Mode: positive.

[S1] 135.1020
91.0544   26; 90.9478   12; 89.0600   13 C4H9O2+; 84.9381   5; 73.0652   100 C4H9O+ from *CCOCC; 72.0812   6
55.9349   16
What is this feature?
Likely 2-(2-Ethoxyethoxy)ethanol, CCOCCOCCO (C6H14O3, [M+H]+). Confidence 0.81. RT 0.8 min.
Structure candidates for C6H14O3 [M+H]+, most likely first: 2-(2-Ethoxyethoxy)ethanol, CCOCCOCCO: 0.81; something else: 0.19

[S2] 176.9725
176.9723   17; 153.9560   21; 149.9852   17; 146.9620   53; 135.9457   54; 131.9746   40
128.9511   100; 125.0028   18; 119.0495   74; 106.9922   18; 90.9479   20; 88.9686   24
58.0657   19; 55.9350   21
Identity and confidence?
Likely inorganic or metal-containing ion. Confidence 0.80. RT 0.8 min.

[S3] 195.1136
195.1135   100 C10H15N2O2+ (precursor); 179.0709   4; 172.9780   6; 150.0915   8 C9H12NO+; 149.9619   6; 137.0602   6 C8H9O2+
136.0481   3; 135.0444   16 C8H7O2+; 133.0652   4 C9H9O+; 121.0286   7 C7H5O2+; 98.0602   12 C5H8NO+; 89.0599   3
70.0655   42 C4H8N+; 58.0656   6 C3H8N+
Identity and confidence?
[M+H]+ of C10H14N2O2; a weak lead is O=C1C2CCCN2C(=O)C2CCCN12 or something close to it. Confidence 0.59. RT 0.9 min.
Structure candidates for C10H14N2O2 [M+H]+, most likely first: O=C1C2CCCN2C(=O)C2CCCN12: 0.59; C=CCC1NC(=O)C2CCCN2C1=O: 0.03; something else: 0.38

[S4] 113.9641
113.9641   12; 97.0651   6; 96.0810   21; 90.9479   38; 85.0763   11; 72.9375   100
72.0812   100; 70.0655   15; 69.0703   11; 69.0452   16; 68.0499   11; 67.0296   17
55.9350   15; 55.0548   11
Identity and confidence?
Likely iron adduct ion: FeC2H4NO+. This scan alone may not settle the call. Confidence 0.95. RT 0.9 min.

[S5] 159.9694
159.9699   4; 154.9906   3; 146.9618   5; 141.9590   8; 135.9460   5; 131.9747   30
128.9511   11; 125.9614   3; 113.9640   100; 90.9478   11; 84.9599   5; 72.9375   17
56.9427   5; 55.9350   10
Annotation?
Likely inorganic or metal-containing ion. Confidence 0.80. RT 1.0 min.

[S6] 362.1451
152.0791   10; 151.0757   100 C9H11O2+; 123.0444   11 C7H7O2+; 90.9768   4
What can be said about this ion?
Likely formula C15H20O9 ([M+NH4]+, ion C15H24NO9+). Likely class: Organooxygen compounds. Confidence 0.85. RT 1.0 min.

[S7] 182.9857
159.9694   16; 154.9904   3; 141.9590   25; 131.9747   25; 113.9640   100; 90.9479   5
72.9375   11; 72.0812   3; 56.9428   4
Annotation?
Likely inorganic or metal-containing ion. Confidence 0.80. RT 1.0 min.

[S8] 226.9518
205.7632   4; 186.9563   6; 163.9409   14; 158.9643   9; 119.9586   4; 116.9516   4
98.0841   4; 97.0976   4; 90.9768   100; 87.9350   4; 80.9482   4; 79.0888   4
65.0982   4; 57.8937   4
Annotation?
Likely inorganic or metal-containing ion. Confidence 0.80. RT 1.0 min.

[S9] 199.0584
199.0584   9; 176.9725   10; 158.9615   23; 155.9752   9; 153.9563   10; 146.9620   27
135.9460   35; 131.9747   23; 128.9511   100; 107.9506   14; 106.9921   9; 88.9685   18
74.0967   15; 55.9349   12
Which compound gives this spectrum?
Likely inorganic or metal-containing ion. Confidence 0.80. RT 1.0 min.

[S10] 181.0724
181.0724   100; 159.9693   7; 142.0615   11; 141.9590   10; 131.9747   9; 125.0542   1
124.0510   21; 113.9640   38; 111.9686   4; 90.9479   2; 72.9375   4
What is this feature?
Composition C7H9N4O2+; not identified further. RT 1.1 min.

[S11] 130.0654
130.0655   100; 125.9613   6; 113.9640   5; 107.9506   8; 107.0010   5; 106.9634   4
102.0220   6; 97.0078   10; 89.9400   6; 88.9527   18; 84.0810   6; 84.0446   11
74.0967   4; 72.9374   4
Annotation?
Best ion formula, uncertain: C9H8N+. May be an in-source fragment. RT 1.1 min.

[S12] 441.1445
441.1439   62 C18H25N4O7S+ (precursor); 321.1018   10; 279.0906   8; 254.1028   11 C12H16NO5+ from *c1ccc(NC2OC(CO)C(O)C(O)C2O)cc1; 204.0443   100; 124.0873   43 C6H10N3+ from *Nc1nc(C)cc(C)n1
118.0655   8 C8H8N+; 108.0445   45 C6H6NO+; 106.0654   8 C7H8N+; 97.0287   9 C5H5O2+; 94.0652   39 C6H8N+; 92.0496   11 C6H6N+
91.8917   9; 85.0285   12 C4H5O2+
Identity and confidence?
Likely Cc1cc(C)nc(NS(=O)(=O)c2ccc(NC3OC(CO)C(O)C(O)C3O)cc2)n1 (C18H24N4O7S, [M+H]+). Likely class: Benzene and substituted derivatives. Confidence 0.71. RT 1.1 min.
Structure candidates for C18H24N4O7S [M+H]+, most likely first: Cc1cc(C)nc(NS(=O)(=O)c2ccc(NC3OC(CO)C(O)C(O)C3O)cc2)n1: 0.71; something else: 0.29

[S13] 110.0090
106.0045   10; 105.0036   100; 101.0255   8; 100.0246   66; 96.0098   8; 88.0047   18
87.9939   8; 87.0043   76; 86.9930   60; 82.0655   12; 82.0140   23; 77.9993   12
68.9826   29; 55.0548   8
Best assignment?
Likely magnesium adduct ion: MgC3H4NO2+. Confidence 0.96. RT 1.1 min.

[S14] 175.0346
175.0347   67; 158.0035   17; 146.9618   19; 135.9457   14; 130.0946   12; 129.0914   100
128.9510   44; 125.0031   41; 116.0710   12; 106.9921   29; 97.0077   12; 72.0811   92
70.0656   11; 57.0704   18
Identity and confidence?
Not annotated. RT 1.2 min.

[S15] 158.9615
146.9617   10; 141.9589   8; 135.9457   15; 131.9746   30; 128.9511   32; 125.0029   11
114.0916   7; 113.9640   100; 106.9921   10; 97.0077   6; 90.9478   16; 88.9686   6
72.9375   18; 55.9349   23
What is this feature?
Likely inorganic or metal-containing ion. Confidence 0.80. RT 1.2 min.

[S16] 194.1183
194.1182   100 C11H16NO2+ (precursor); 172.9783   5; 170.9735   4; 149.9619   4; 141.9706   4; 136.0479   4
135.0445   46 C8H7O2+; 133.0863   3; 131.9514   5; 130.0172   5; 126.9725   4; 125.9643   4
89.0598   8; 58.0657   18 C3H8N+
Identity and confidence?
Best ion formula, uncertain: C11H16NO2+. Confidence 0.66. RT 1.3 min.
Structure candidates for C11H16NO2 [M]+, most likely first: (3-carboxyphenyl)methyl-trimethylazanium, C[N+](C)(C)Cc1cccc(C(=O)O)c1: 0.40; (4-carboxyphenyl)methyl-trimethylazanium, C[N+](C)(C)Cc1ccc(C(=O)O)cc1: 0.05; something else: 0.55

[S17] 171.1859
171.1860   9 C10H23N2+ (precursor); 149.9407   7; 148.9774   32; 142.1470   22; 130.9669   18; 130.0173   6
125.9614   5; 101.1156   8; 100.1123   100 C6H14N+; 89.9400   5; 89.0711   8; 88.9528   14
84.9599   13; 72.0812   10 C4H10N+
What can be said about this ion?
Likely formula C10H22N2 ([M+H]+, ion C10H23N2+). Confidence 0.86. RT 1.3 min.
Structure candidates for C10H22N2 [M+H]+, most likely first: N,N,N',N'-tetraethylethene-1,2-diamine, CCN(C=CN(CC)CC)CC: 0.17; something else: 0.83

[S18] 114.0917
114.0917   100 C6H12NO+ (precursor); 97.0650   3 C6H9O+; 96.0809   6 C6H10N+; 90.9478   6; 79.0546   4 C6H7+; 72.9375   17
72.0812   24 C4H10N+; 70.0655   3 C4H8N+; 69.0703   4 C5H9+; 69.0452   3; 67.0295   3; 58.0657   2 C3H8N+
55.9350   3; 55.0548   4 C4H7+
Identity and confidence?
Likely formula C6H11NO ([M+H]+, ion C6H12NO+). Confidence 0.83. RT 1.4 min.
Structure candidates for C6H11NO [M+H]+, most likely first: 3-iminohexan-2-one, CCCC(=N)C(C)=O: 0.08; 2-Acetylpyrrolidine, CC(=O)C1CCCN1: 0.05; 5-iminohexan-2-one, CC(=N)CCC(C)=O: 0.03; something else: 0.84

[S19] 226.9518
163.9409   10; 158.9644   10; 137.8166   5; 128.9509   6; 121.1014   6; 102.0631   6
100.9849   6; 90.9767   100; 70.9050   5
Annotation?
Likely inorganic or metal-containing ion. Confidence 0.80. RT 1.4 min.

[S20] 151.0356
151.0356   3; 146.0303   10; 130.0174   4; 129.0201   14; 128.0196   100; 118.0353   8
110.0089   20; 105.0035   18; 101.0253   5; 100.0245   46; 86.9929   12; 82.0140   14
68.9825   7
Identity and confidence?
Likely magnesium adduct ion: MgC5H7N2O2+. Confidence 0.79. RT 1.4 min.

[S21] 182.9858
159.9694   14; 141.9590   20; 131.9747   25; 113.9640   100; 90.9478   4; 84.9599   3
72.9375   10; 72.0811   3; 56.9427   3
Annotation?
Likely inorganic or metal-containing ion. Confidence 0.80. RT 1.5 min.

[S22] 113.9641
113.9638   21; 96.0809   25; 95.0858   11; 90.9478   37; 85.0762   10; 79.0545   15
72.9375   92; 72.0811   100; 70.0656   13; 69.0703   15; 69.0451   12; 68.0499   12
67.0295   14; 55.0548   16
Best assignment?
Likely iron adduct ion: FeC2H4NO+. This scan alone may not settle the call. Confidence 0.95. RT 1.5 min.

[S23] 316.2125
316.2121   100 C16H30NO5+ (precursor); 247.1325   5; 217.1264   12; 216.1234   90 C10H18NO4+; 211.8460   6; 176.0920   17 C7H14NO4+
159.0654   31 C7H11O4+; 146.9011   5; 144.0657   5 C6H10NO3+; 141.0551   7 C7H9O3+; 92.0792   5; 85.0650   10 C5H9O+
84.0443   4 C4H6NO+
Which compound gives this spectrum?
[M+H]+ of C16H29NO5; best candidate, uncertain: COC(=O)CCC(=O)OCCN1C(C)(C)CC(O)CC1(C)C. Confidence 0.62. RT 1.6 min.
Structure candidates for C16H29NO5 [M+H]+, most likely first: COC(=O)CCC(=O)OCCN1C(C)(C)CC(O)CC1(C)C: 0.62; C=C(CC(=O)OC)OOCCN1C(C)(C)CC(O)CC1(C)C: 0.06; COC(=O)CCC(=O)OCCN1C(C)(C)CCC(O)C1(C)C: 0.03; something else: 0.29

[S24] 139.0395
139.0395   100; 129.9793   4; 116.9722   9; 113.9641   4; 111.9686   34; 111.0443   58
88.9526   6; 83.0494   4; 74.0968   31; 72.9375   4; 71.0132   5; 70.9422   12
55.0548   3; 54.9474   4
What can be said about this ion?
Likely formula C7H6O3 ([M+H]+, ion C7H7O3+). RT 1.6 min.

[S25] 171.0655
148.9775   16; 142.1470   10; 140.0428   10; 139.0395   100 C7H7O3+; 130.9669   10; 111.0444   9 C6H7O2+
100.1123   50; 89.0711   4; 88.9528   7; 84.9599   8; 72.0812   3; 72.0448   3
Annotation?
Likely formula C8H10O4 ([M+H]+, ion C8H11O4+). Confidence 0.84. RT 1.6 min.

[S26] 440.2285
440.2292   11 C22H34NO8+ (precursor); 422.2179   10 C22H32NO7+; 276.3152   3; 201.1285   6 C14H17O+; 158.9644   3; 133.0653   4 C9H9O+
107.0494   6 C7H7O+; 90.9769   9; 59.0690   5; 58.0657   100 C3H8N+
What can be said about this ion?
[M+H]+ of C22H33NO8; a weak lead is CN(C)CC(c1ccc(OC2OC(C(=O)O)C(O)C(O)C2O)cc1)C1(O)CCCCC1 or something close to it. This scan alone may not settle the call. Confidence 0.62. RT 1.6 min.
Structure candidates for C22H33NO8 [M+H]+, most likely first: CN(C)CC(c1ccc(OC2OC(C(=O)O)C(O)C(O)C2O)cc1)C1(O)CCCCC1: 0.62; something else: 0.38

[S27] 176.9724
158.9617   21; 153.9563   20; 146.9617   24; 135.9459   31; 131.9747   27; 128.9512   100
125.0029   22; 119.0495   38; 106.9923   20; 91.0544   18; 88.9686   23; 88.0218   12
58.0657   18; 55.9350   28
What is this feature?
Likely inorganic or metal-containing ion. Confidence 0.80. RT 1.6 min.

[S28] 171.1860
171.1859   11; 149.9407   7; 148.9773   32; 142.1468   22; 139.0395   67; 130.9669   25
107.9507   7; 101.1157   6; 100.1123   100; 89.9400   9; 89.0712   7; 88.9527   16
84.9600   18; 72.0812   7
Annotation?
Likely formula C10H22N2 ([M+H]+, ion C10H23N2+). Much of the strong signal is not assigned to this ion. RT 1.7 min.

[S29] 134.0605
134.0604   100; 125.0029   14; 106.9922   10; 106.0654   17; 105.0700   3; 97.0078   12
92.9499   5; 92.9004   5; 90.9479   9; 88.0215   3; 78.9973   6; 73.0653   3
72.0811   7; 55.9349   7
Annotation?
Composition C8H8NO+; not identified further. RT 1.8 min.

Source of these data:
Sample origin: Homo sapiens
Instrument: Q Exactive
Run details: material: serum
Study: U19 T1000 Serum Untargeted Metabolomics
